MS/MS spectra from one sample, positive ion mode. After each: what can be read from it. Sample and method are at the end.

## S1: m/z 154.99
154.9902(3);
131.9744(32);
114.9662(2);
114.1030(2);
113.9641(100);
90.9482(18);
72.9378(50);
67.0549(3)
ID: Reads as inorganic or metal-containing ion. (p = 0.80). Elutes at 7.8 min.

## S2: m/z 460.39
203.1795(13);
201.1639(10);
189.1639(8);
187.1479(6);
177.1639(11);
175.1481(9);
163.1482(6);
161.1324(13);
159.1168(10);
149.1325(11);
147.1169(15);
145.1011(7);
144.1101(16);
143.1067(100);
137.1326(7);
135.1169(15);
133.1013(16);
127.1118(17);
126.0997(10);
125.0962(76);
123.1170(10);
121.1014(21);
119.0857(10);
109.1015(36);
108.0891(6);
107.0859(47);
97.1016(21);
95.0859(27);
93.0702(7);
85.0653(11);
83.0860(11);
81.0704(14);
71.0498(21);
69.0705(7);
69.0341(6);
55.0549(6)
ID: Small ions: 163.1482 C12H19+, 161.1324 C12H17+, 159.1168 C12H15+, 149.1325 C11H17+, 147.1169 C11H15+, 145.1011 C11H13+, 143.1067 C8H15O2+, 137.1326 C10H17+, 127.1118 C8H15O+, 125.0962 C8H13O+, 123.1170 C9H15+, 119.0857 C9H11+, 109.1015 C8H13+, 107.0859 C8H11+, 97.1016 C7H13+, 95.0859 C7H11+, 93.0702 C7H9+, 85.0653 C5H9O+, 83.0860 C6H11+, 81.0704 C6H9+, 71.0498 C4H7O+, 69.0705 C5H9+, 69.0341 C4H5O+, 55.0549 C4H7+. Formula: undetermined. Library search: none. Elutes at 7.9 min.

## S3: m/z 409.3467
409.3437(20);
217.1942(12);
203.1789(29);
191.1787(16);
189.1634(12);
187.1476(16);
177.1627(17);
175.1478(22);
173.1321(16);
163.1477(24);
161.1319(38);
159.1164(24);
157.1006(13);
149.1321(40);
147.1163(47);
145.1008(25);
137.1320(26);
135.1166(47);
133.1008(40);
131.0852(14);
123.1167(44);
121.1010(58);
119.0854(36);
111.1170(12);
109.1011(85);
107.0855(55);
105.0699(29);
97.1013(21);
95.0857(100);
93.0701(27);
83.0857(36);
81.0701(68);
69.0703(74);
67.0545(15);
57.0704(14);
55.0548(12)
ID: Small ions: 173.1321 C13H17+, 163.1477 C12H19+, 159.1164 C12H15+, 149.1321 C11H17+, 145.1008 C11H13+, 137.1320 C10H17+, 131.0852 C10H11+, 123.1167 C9H15+, 119.0854 C9H11+, 111.1170 C8H15+, 109.1011 C8H13+, 107.0855 C8H11+, 105.0699 C8H9+, 97.1013 C7H13+, 95.0857 C7H11+, 93.0701 C7H9+, 83.0857 C6H11+, 81.0701 C6H9+, 69.0703 C5H9+, 67.0545 C5H7+, 57.0704 C4H9+, 55.0548 C4H7+. Formula: undetermined. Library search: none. Elutes at 7.9 min.

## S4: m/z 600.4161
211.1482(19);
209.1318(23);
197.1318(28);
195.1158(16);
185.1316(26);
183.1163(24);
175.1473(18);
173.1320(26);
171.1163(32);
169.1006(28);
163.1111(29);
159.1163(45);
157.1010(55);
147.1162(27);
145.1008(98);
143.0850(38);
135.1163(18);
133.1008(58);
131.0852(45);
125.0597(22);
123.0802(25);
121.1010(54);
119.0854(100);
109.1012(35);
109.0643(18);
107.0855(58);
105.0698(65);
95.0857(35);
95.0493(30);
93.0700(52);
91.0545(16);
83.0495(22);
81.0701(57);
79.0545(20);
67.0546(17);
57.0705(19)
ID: Small ions: 173.1320 C13H17+, 157.1010 C12H13+, 145.1008 C11H13+, 143.0850 C11H11+, 131.0852 C10H11+, 125.0597 C7H9O2+, 119.0854 C9H11+, 109.1012 C8H13+, 107.0855 C8H11+, 105.0698 C8H9+, 95.0857 C7H11+, 95.0493 C6H7O+, 93.0700 C7H9+, 91.0545 C7H7+, 83.0495 C5H7O+, 81.0701 C6H9+, 79.0545 C6H7+, 67.0546 C5H7+, 57.0705 C4H9+. Formula: undetermined. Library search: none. Elutes at 7.9 min.

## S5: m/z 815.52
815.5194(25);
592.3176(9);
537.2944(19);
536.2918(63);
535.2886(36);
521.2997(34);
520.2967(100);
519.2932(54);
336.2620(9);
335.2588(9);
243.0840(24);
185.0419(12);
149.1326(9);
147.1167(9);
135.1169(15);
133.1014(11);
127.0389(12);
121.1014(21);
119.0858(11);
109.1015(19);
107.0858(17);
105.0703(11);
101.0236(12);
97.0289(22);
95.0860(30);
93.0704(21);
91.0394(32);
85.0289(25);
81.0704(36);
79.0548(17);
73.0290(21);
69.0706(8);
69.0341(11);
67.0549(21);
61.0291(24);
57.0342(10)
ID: Tentative composition C45H74NaO11+. What was isolated is the M+2 isotope of that ion. (p = 0.72). Elutes at 7.9 min.

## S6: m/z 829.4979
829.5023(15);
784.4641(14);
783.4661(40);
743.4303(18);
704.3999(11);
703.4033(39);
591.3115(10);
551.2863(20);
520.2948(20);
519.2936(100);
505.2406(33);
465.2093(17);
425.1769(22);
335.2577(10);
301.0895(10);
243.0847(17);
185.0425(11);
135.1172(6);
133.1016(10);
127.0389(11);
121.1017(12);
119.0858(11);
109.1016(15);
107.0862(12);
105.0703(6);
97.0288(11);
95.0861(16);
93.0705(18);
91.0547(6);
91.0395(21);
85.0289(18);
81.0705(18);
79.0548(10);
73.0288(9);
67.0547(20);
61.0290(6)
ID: Small ions: 127.0389 C6H7O3+, 119.0858 C9H11+, 109.1016 C8H13+, 107.0862 C8H11+, 105.0703 C8H9+, 97.0288 C5H5O2+, 95.0861 C7H11+, 93.0705 C7H9+, 91.0547 C7H7+, 91.0395 C3H7O3+, 85.0289 C4H5O2+, 81.0705 C6H9+, 79.0548 C6H7+, 73.0288 C3H5O2+, 67.0547 C5H7+, 61.0290 C2H5O2+. Formula: undetermined. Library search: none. Elutes at 7.9 min.

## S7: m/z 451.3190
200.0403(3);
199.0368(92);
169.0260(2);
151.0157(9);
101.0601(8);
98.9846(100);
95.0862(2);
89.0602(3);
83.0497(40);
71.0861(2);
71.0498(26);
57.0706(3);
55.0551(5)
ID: Small ions: 101.0601 C5H9O2+, 83.0497 C5H7O+, 71.0498 C4H7O+. Formula: undetermined. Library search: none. Elutes at 7.9 min.

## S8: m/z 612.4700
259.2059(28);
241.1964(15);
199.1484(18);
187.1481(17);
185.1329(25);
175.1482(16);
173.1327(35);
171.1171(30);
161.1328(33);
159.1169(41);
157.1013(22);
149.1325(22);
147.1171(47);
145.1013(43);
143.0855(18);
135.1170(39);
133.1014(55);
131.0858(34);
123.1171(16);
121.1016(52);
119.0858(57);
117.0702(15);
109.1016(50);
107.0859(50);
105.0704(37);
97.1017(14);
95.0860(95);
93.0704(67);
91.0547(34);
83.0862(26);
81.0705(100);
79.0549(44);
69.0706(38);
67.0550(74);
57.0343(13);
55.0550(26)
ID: Ion formula C39H63O5+; adduct and structure open. What was isolated is the M+1 isotope of that ion. (p = 0.97). Elutes at 7.9 min.

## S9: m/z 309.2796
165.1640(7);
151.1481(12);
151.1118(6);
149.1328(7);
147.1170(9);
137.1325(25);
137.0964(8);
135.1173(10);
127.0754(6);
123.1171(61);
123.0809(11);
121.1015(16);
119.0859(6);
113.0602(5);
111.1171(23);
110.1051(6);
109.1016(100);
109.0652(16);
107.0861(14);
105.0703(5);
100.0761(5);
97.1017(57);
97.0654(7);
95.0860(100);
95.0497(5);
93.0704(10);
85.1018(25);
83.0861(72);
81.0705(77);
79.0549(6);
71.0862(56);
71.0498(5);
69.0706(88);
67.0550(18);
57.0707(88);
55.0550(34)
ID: Small ions: 165.1640 C12H21+, 151.1481 C11H19+, 151.1118 C10H15O+, 149.1328 C11H17+, 137.1325 C10H17+, 137.0964 C9H13O+, 127.0754 C7H11O2+, 123.1171 C9H15+, 123.0809 C8H11O+, 113.0602 C6H9O2+, 111.1171 C8H15+, 109.1016 C8H13+, 109.0652 C7H9O+, 107.0861 C8H11+, 105.0703 C8H9+, 100.0761 C5H10NO+, 97.1017 C7H13+, 97.0654 C6H9O+, 95.0860 C7H11+, 95.0497 C6H7O+, 93.0704 C7H9+, 85.1018 C6H13+, 83.0861 C6H11+, 81.0705 C6H9+, 79.0549 C6H7+, 71.0862 C5H11+, 71.0498 C4H7O+, 69.0706 C5H9+. Formula: undetermined. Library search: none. Elutes at 7.9 min.

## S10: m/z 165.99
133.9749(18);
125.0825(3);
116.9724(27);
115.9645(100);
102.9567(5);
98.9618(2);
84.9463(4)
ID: Reads as inorganic or metal-containing ion. (p = 0.80). Elutes at 7.9 min.

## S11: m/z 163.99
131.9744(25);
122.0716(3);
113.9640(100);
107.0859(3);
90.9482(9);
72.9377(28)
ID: Reads as inorganic or metal-containing ion. (p = 0.80). Elutes at 8.0 min.

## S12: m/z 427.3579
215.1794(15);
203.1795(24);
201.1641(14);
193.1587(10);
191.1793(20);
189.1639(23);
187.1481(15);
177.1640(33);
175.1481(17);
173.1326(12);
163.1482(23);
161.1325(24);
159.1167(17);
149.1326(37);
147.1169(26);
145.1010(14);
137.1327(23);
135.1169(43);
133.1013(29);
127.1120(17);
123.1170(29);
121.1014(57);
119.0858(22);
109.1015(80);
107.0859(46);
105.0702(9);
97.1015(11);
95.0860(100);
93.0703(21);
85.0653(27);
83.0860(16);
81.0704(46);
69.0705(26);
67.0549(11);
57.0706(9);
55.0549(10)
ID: Small ions: 173.1326 C13H17+, 163.1482 C12H19+, 161.1325 C12H17+, 159.1167 C12H15+, 149.1326 C11H17+, 147.1169 C11H15+, 145.1010 C11H13+, 137.1327 C10H17+, 127.1120 C8H15O+, 123.1170 C9H15+, 119.0858 C9H11+, 109.1015 C8H13+, 107.0859 C8H11+, 105.0702 C8H9+, 97.1015 C7H13+, 95.0860 C7H11+, 93.0703 C7H9+, 85.0653 C5H9O+, 83.0860 C6H11+, 81.0704 C6H9+, 69.0705 C5H9+, 67.0549 C5H7+, 55.0549 C4H7+. Formula: undetermined. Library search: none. Elutes at 8.0 min.

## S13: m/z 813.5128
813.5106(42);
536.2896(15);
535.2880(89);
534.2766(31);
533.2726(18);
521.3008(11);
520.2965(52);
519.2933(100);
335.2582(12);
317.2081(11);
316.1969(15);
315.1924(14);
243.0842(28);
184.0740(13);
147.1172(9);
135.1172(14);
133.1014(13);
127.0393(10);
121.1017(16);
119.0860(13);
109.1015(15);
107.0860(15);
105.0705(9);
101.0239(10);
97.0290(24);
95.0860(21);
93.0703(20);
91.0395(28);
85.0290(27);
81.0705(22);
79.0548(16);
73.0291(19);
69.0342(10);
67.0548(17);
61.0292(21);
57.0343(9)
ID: Small ions: 147.1172 C11H15+, 127.0393 C6H7O3+, 119.0860 C9H11+, 109.1015 C8H13+, 107.0860 C8H11+, 105.0705 C8H9+, 101.0239 C4H5O3+, 97.0290 C5H5O2+, 95.0860 C7H11+, 93.0703 C7H9+, 91.0395 C3H7O3+, 85.0290 C4H5O2+, 81.0705 C6H9+, 79.0548 C6H7+, 73.0291 C3H5O2+, 69.0342 C4H5O+, 67.0548 C5H7+. Formula: undetermined. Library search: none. Elutes at 8.0 min.

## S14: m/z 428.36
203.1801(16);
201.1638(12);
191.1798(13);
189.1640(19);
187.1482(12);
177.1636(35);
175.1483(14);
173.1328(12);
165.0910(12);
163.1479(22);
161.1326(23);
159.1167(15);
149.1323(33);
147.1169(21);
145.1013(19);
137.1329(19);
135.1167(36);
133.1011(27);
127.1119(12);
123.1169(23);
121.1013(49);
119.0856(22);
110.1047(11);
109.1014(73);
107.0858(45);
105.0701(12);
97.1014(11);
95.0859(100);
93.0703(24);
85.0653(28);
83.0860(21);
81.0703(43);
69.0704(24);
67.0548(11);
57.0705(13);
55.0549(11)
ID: Ion C29H47O2+, likely [M+H]+ of C29H46O2; structure open. What was isolated is the M+1 isotope of that ion. (p = 0.74). Elutes at 8.0 min.

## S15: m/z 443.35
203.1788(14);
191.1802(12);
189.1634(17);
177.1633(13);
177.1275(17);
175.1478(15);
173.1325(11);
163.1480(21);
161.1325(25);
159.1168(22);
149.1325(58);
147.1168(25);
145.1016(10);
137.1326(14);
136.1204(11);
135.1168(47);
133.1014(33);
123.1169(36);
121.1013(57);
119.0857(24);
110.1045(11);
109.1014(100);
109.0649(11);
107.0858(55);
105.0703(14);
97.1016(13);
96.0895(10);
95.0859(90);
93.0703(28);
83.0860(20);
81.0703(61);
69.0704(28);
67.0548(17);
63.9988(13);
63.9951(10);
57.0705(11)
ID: Small ions: 173.1325 C13H17+, 163.1480 C12H19+, 161.1325 C12H17+, 159.1168 C12H15+, 149.1325 C11H17+, 147.1168 C11H15+, 145.1016 C11H13+, 137.1326 C10H17+, 123.1169 C9H15+, 119.0857 C9H11+, 109.1014 C8H13+, 109.0649 C7H9O+, 107.0858 C8H11+, 105.0703 C8H9+, 97.1016 C7H13+, 95.0859 C7H11+, 93.0703 C7H9+, 83.0860 C6H11+, 81.0703 C6H9+, 69.0704 C5H9+, 67.0548 C5H7+, 57.0705 C4H9+. Formula: undetermined. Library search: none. Elutes at 8.0 min.

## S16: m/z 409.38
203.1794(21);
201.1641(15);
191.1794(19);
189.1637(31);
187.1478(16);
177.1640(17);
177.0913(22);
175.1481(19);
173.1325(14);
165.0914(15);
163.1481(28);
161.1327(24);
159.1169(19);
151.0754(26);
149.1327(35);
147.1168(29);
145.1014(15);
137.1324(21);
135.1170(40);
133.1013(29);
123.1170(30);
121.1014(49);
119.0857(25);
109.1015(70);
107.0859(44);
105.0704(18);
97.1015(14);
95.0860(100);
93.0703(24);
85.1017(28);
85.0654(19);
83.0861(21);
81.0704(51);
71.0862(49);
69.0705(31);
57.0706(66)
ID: Small ions: 173.1325 C13H17+, 165.0914 C10H13O2+, 163.1481 C12H19+, 161.1327 C12H17+, 159.1169 C12H15+, 149.1327 C11H17+, 147.1168 C11H15+, 145.1014 C11H13+, 137.1324 C10H17+, 123.1170 C9H15+, 119.0857 C9H11+, 109.1015 C8H13+, 107.0859 C8H11+, 105.0704 C8H9+, 97.1015 C7H13+, 95.0860 C7H11+, 93.0703 C7H9+, 85.1017 C6H13+, 85.0654 C5H9O+, 83.0861 C6H11+, 81.0704 C6H9+, 71.0862 C5H11+, 69.0705 C5H9+. Formula: undetermined. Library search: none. Elutes at 8.0 min.

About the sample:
Source: Euphorbiaceae
MS platform: Q-Exactive Plus
Preparation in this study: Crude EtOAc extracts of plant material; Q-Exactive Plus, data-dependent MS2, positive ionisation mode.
Method: Q-Exactive Plus, ddMS2, positive mode
Extract: ethyl acetate
Setting: New Caledonia
Material: plant crude extract
Dataset: New Caledonian Euphorbiaceae part1
Repository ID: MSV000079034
